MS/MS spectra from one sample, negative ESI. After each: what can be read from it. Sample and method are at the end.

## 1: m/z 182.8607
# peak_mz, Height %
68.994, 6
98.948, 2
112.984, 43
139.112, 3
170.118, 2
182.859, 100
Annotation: Reads as inorganic or metal-containing ion. A better scan would help confirm this. The spectrum may be mixed. It comes off at 30.6 min. Collision energy 21.5.

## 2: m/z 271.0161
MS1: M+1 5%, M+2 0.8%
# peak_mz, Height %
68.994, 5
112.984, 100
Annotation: Reads as inorganic or metal-containing ion. It comes off at 30.6 min. Collision energy 21.5.

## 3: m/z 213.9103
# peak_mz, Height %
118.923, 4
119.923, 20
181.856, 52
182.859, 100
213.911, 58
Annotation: Reads as inorganic or metal-containing ion. The spectrum may be mixed. It comes off at 30.6 min. Collision energy 21.5.

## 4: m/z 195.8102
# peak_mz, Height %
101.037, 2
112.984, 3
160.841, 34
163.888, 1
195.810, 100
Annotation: Reads as inorganic or metal-containing ion. It comes off at 30.6 min. Collision energy 21.5.

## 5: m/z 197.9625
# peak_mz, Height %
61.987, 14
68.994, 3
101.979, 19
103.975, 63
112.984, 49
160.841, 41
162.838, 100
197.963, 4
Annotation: Reads as inorganic or metal-containing ion. The spectrum may be mixed. It comes off at 30.6 min. Collision energy 21.5.

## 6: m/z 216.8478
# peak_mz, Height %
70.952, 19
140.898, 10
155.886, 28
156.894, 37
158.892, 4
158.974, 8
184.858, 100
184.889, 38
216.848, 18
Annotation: Reads as inorganic or metal-containing ion. The spectrum may be mixed. It comes off at 30.6 min. Collision energy 21.5.

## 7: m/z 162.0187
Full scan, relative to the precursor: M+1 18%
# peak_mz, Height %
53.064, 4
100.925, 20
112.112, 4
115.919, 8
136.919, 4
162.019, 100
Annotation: Reads as inorganic or metal-containing ion. It comes off at 30.6 min. Collision energy 21.5.

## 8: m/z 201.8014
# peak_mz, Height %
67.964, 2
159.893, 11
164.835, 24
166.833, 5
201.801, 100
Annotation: Reads as inorganic or metal-containing ion. It comes off at 30.6 min. Collision energy 21.5.

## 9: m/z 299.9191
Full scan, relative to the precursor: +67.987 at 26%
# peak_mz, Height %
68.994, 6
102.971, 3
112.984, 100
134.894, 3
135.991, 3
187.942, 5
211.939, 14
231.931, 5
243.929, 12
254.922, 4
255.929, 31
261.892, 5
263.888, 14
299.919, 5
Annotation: Reads as inorganic or metal-containing ion. It comes off at 30.6 min. Collision energy 21.5.

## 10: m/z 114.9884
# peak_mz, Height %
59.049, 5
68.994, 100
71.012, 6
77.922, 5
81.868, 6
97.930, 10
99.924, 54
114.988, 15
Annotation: Reads as inorganic or metal-containing ion. A better scan would help confirm this. The spectrum may be mixed. It comes off at 30.6 min. Collision energy 21.5.

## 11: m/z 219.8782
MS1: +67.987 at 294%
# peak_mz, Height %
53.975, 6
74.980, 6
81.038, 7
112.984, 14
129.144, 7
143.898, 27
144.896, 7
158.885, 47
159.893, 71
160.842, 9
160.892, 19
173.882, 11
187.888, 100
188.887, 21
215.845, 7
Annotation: Reads as inorganic or metal-containing ion. It comes off at 30.6 min. Collision energy 21.5.

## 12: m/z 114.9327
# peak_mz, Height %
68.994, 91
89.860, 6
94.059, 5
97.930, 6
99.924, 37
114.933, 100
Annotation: Reads as inorganic or metal-containing ion. A better scan would help confirm this. The spectrum may be mixed. It comes off at 30.6 min. Collision energy 21.5.

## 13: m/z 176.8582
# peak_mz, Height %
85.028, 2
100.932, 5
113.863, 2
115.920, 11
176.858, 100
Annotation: Reads as inorganic or metal-containing ion. It comes off at 30.6 min. Collision energy 21.5.

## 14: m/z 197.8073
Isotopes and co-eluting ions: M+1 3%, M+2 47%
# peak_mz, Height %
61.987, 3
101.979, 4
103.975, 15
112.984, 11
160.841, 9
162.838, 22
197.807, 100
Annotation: Reads as inorganic or metal-containing ion. It comes off at 30.7 min. Collision energy 21.5.

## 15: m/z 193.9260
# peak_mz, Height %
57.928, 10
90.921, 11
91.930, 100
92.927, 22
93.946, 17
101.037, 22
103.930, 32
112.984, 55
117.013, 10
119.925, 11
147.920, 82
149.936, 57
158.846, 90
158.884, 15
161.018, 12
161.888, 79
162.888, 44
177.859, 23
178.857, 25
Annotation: Reads as inorganic or metal-containing ion. The spectrum may be mixed. It comes off at 30.7 min. Collision energy 21.5.

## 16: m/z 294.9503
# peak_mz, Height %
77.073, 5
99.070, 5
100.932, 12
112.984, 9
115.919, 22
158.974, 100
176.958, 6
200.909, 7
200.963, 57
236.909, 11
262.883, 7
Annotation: Reads as inorganic or metal-containing ion. It comes off at 30.7 min. Collision energy 21.5.

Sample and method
Organism: Solanum lycopersicum
Mass spectrometer: Thermo Q Exactive Plus Orbitrap
Preparation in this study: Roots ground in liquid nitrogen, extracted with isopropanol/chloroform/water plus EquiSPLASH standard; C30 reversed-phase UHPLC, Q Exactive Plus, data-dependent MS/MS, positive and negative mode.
Strain: Moneymaker
Method: C30 reversed phase, negative mode
Extract: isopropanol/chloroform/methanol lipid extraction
Treatment: hypoxia (48 h waterlogging)
Material: roots
Project: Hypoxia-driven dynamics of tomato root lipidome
